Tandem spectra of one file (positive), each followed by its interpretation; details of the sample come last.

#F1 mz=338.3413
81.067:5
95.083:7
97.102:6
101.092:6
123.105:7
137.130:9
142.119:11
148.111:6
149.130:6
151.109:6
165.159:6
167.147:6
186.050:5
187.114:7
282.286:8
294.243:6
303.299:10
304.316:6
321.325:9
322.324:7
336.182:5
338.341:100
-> The ion is C22H44NO+. A better scan would help confirm this. Retention 8.2 min.

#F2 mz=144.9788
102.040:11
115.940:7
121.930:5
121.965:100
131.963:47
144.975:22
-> Reads as inorganic or metal-containing ion. A better scan would help confirm this. Estimated probability 0.77. Retention 7.8 min.

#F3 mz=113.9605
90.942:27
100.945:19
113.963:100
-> Reads as inorganic or metal-containing ion. A better scan would help confirm this. Estimated probability 0.67. Retention 6.7 min.

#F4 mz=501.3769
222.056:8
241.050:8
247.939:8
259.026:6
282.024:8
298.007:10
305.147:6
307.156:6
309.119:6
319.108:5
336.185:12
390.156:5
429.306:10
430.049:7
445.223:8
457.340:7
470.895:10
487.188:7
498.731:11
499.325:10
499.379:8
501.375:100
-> Best ion formula, uncertain: C26H54NaO7+. Another ion of the same compound would help confirm this. Retention 7.1 min.

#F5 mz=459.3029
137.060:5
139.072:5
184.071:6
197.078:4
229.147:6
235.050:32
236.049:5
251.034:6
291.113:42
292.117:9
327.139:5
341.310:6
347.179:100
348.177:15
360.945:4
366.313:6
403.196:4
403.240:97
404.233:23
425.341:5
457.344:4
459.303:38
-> C28H44O3P+; most likely C28H43O3P as [M+H]+. No structure assigned. Likely class: Benzene and substituted derivatives. A better scan would help confirm this. Estimated probability 0.89. Retention 8.3 min.
Peaks:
235.050 C12H12O3P+
291.113 C16H20O3P+
403.240 C24H36O3P+
459.303 C28H44O3P+ precursor
Chance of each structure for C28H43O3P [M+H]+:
bis(2,4-ditert-butylphenyl) hydrogen phosphite, CC(C)(C)c1ccc(OP(O)Oc2ccc(C(C)(C)C)cc2C(C)(C)C)c(C(C)(C)C)c1, p=48%
bis(2,6-ditert-butylphenyl) hydrogen phosphite, CC(C)(C)c1cccc(C(C)(C)C)c1OP(O)Oc1c(C(C)(C)C)cccc1C(C)(C)C, p=3%
other, p=49%

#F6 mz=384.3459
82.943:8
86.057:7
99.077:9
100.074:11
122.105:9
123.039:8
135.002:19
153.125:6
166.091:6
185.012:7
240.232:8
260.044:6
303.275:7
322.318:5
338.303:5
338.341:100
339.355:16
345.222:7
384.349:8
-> Best ion formula, uncertain: C23H46NO3+. Likely class: Carboxylic acids and derivatives. Estimated probability 0.77. Retention 7.6 min.
Peaks:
240.232 C15H30NO+
338.341 C22H44NO+
384.349 C23H46NO3+ precursor

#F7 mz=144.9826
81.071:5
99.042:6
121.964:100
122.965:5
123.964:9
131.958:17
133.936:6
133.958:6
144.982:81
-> Reads as inorganic or metal-containing ion. Estimated probability 0.80. Retention 7.9 min.

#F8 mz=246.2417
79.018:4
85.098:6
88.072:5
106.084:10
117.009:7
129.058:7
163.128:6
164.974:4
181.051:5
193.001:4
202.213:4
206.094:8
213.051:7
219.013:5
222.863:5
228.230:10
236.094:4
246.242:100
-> The ion is C14H32NO2+. A better scan would help confirm this. Retention 3.9 min.

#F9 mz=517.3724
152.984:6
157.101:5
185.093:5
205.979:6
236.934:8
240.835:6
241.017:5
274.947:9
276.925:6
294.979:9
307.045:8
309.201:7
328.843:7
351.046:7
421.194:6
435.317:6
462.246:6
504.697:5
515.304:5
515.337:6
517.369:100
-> Best ion formula, uncertain: C26H54NaO8+. A better scan would help confirm this. Retention 6.4 min.

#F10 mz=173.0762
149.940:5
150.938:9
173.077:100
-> Reads as inorganic or metal-containing ion. A better scan would help confirm this. Estimated probability 0.77. Retention 7.8 min.

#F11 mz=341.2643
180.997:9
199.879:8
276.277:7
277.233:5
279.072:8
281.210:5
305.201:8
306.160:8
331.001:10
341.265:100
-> Best ion formula, uncertain: C18H38NaO4+. Another ion of the same compound would help confirm this. Retention 6.5 min.

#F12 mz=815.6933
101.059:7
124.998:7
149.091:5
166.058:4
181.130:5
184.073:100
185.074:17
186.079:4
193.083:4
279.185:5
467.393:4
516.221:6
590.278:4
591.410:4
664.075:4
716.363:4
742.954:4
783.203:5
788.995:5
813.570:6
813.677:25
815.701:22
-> Tentatively the lipid SM 42:2;O2 (C47H93N2O6P, [M+H]+). The selected precursor is its M+2 isotope peak. Estimated probability 0.56. Retention 7.7 min.

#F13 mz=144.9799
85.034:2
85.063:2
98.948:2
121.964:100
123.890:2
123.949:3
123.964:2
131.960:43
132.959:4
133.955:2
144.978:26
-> Reads as inorganic or metal-containing ion. Estimated probability 0.80. Retention 8.5 min.

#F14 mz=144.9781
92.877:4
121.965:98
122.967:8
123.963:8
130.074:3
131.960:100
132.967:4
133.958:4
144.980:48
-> Reads as inorganic or metal-containing ion. Estimated probability 0.80. Retention 8.5 min.

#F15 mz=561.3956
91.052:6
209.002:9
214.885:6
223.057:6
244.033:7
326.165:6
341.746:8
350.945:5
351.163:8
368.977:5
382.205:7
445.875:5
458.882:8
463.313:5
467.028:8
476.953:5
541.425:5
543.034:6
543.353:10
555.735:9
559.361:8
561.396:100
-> Best ion formula, uncertain: C28H58NaO9+. A better scan would help confirm this. Retention 6.4 min.

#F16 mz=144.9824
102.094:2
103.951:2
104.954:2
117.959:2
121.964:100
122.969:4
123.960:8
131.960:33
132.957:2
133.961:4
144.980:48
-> Reads as inorganic or metal-containing ion. Estimated probability 0.80. Retention 8.5 min.

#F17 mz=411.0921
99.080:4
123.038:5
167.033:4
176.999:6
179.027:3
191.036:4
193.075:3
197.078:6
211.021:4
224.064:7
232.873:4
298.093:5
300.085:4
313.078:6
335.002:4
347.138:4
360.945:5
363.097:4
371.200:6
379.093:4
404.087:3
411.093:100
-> Best ion formula, uncertain: C20H15F3N2NaO3+. Another ion of the same compound would help confirm this. Retention 6.1 min.

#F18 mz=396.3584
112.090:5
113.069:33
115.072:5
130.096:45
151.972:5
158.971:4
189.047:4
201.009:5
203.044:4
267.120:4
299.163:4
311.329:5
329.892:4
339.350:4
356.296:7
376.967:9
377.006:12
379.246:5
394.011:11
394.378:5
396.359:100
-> Best ion formula, uncertain: C23H46N3O2+. A better scan would help confirm this. Retention 7.1 min.

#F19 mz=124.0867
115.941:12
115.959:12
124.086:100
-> Best ion formula, uncertain: C6H10N3+. A better scan would help confirm this. Retention 7.6 min.

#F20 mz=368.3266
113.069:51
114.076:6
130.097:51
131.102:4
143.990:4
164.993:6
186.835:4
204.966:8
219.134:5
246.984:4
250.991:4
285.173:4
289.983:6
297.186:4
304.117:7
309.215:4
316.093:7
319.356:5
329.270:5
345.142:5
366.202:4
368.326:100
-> Best ion formula, uncertain: C21H42N3O2+. Retention 6.5 min.

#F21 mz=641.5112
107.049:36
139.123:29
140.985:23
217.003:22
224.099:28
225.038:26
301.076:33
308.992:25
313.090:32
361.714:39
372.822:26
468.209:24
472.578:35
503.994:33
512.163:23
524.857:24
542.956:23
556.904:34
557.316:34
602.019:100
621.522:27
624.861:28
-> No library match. Formula: undetermined. Retention 2.9 min.

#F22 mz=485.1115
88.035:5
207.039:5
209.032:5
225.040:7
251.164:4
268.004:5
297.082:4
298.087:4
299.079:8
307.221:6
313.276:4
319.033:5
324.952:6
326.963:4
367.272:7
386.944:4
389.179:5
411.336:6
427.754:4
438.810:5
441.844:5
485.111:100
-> The ion is C23H21F3N2NaO3S+. Another ion of the same compound would help confirm this. Retention 6.8 min.

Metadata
Sample: a blank or control run
